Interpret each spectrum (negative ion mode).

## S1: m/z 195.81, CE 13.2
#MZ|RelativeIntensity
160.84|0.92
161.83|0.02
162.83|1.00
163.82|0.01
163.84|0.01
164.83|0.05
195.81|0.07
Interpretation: Likely inorganic or metal-containing ion. A better scan would help confirm this. Estimated probability 0.77. Retention 13.5 min.

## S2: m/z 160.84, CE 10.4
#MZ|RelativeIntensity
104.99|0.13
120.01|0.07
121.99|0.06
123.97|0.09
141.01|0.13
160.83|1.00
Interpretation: Likely inorganic or metal-containing ion. A better scan would help confirm this. Estimated probability 0.75. Retention 12.3 min.

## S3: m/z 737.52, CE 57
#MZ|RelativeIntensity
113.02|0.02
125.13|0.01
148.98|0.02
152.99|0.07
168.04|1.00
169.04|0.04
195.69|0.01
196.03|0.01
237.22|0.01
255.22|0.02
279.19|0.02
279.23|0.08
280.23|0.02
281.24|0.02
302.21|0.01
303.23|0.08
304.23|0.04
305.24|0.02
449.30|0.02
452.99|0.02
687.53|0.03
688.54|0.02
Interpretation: Best ion formula, uncertain: C39H77ClN2O6P-. The selected precursor is its M+2 isotope peak. Retention 11.1 min.

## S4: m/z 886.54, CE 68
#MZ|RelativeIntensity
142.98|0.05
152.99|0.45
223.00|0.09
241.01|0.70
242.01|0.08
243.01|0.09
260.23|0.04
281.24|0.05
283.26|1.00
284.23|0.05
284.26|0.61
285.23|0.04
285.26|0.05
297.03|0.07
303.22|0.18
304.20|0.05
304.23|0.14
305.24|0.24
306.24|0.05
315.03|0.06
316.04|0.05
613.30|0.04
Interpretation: Best ion formula, uncertain: C47H82O13P-. The selected precursor is its M+1 isotope peak. Retention 11.2 min.

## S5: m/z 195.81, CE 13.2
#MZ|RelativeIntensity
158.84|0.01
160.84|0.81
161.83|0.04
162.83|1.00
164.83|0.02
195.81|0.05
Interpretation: Likely inorganic or metal-containing ion. A better scan would help confirm this. Estimated probability 0.78. Retention 13.0 min.

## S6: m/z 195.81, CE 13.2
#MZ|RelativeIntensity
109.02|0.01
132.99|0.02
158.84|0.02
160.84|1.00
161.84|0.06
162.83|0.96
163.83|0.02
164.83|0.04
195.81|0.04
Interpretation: Likely inorganic or metal-containing ion. A better scan would help confirm this. Estimated probability 0.74. Retention 12.7 min.

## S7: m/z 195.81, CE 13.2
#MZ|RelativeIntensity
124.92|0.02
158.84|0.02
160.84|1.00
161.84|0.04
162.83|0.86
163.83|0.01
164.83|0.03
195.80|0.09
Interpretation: Likely inorganic or metal-containing ion. A better scan would help confirm this. Estimated probability 0.77. Retention 12.8 min.

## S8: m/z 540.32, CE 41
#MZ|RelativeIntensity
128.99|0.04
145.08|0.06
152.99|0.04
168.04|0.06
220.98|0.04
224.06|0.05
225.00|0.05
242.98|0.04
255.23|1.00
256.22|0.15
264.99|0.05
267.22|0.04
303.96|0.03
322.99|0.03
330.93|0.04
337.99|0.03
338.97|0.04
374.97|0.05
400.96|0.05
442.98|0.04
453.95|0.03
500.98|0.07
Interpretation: Best ion formula, uncertain: C27H46N3O8-. This ion alone may not settle the call. Retention 12.9 min.

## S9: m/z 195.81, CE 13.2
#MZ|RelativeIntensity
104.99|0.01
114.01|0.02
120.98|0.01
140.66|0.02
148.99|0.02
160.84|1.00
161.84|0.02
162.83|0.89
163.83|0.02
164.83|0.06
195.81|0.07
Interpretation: Likely inorganic or metal-containing ion. A better scan would help confirm this. Estimated probability 0.75. Retention 12.3 min.

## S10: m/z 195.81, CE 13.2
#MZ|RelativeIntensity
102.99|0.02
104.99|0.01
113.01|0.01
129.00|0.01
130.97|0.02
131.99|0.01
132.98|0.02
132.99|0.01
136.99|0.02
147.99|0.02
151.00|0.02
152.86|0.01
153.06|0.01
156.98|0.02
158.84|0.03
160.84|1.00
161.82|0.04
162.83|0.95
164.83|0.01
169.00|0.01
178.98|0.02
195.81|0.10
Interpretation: Likely inorganic or metal-containing ion. A better scan would help confirm this. Estimated probability 0.78. Retention 11.8 min.

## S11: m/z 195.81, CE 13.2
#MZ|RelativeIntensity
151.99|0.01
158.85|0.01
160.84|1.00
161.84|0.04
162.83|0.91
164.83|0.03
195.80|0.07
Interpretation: Likely inorganic or metal-containing ion. A better scan would help confirm this. Estimated probability 0.77. Retention 14.0 min.

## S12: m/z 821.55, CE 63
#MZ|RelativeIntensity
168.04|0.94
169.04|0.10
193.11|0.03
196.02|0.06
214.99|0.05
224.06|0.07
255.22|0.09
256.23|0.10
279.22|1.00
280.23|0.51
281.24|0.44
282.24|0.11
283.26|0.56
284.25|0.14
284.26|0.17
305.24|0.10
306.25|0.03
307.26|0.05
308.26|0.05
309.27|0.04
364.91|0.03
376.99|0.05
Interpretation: Best ion formula, uncertain: C43H82O12P-. The call may need more than this one scan. Retention 14.2 min.

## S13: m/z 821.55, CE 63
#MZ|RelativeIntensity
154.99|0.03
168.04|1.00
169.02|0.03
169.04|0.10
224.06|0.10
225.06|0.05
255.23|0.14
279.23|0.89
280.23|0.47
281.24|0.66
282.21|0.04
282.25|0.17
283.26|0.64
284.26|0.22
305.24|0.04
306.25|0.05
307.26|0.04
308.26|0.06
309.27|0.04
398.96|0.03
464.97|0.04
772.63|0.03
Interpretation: Best ion formula, uncertain: C43H82O12P-. The call may need more than this one scan. Retention 14.3 min.

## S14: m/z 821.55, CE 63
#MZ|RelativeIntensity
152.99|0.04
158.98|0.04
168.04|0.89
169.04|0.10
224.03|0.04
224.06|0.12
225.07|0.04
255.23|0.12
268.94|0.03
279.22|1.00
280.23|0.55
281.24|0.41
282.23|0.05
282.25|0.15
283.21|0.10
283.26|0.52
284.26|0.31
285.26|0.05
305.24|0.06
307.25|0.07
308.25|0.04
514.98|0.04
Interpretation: Best ion formula, uncertain: C43H82O12P-. The call may need more than this one scan. Retention 14.7 min.

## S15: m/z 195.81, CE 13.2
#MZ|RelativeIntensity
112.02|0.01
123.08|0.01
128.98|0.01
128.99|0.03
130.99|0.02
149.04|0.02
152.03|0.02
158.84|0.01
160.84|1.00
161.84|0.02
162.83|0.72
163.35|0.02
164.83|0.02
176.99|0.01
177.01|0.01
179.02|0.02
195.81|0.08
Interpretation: Likely inorganic or metal-containing ion. A better scan would help confirm this. Estimated probability 0.77. Retention 12.0 min.

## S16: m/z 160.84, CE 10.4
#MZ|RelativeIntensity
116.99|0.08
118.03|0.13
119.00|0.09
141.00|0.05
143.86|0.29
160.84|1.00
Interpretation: Likely inorganic or metal-containing ion. A better scan would help confirm this. Estimated probability 0.76. Retention 12.5 min.

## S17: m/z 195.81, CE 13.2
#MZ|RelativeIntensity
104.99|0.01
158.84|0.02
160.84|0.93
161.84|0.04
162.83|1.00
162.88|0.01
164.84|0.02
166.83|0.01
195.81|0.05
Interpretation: Likely inorganic or metal-containing ion. A better scan would help confirm this. Estimated probability 0.74. Retention 13.2 min.

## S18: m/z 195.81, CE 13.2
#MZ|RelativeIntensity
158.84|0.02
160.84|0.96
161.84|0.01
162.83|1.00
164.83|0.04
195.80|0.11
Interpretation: Likely inorganic or metal-containing ion. A better scan would help confirm this. Estimated probability 0.77. Retention 13.8 min.

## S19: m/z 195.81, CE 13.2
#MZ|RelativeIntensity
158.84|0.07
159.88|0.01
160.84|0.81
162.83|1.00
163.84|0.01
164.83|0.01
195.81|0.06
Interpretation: Likely inorganic or metal-containing ion. A better scan would help confirm this. Estimated probability 0.74. Retention 14.5 min.

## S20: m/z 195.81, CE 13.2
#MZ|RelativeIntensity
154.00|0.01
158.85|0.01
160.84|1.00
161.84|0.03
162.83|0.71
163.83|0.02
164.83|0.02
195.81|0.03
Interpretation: Likely inorganic or metal-containing ion. A better scan would help confirm this. Estimated probability 0.77. Retention 14.2 min.

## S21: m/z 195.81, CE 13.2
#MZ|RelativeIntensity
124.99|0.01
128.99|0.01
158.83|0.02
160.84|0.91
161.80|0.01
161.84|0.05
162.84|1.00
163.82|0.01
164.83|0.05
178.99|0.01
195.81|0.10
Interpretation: Likely inorganic or metal-containing ion. A better scan would help confirm this. Estimated probability 0.74. Retention 14.4 min.

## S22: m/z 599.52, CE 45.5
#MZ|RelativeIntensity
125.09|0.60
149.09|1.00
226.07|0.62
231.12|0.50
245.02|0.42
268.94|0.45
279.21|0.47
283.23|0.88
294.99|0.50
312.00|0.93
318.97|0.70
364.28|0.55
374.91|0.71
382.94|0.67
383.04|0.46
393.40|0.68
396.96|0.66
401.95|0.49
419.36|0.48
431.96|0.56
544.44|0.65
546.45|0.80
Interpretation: Best ion formula, uncertain: C36H71O6-. A better scan would help confirm this. Retention 11.1 min.

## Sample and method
Organism or sample type: Homo sapiens
Instrument: Agilent 6550 QTOF
Preparation in this study: Chloroform-methanol (2:1) extraction split into aqueous and organic fractions, reconstituted in methanol-water with reserpine internal standard; HILIC and RPLC on Agilent 6550 Q-TOF, positive and negative ionization.
Material: follicular fluid
Method: RPLC negative mode
Sample: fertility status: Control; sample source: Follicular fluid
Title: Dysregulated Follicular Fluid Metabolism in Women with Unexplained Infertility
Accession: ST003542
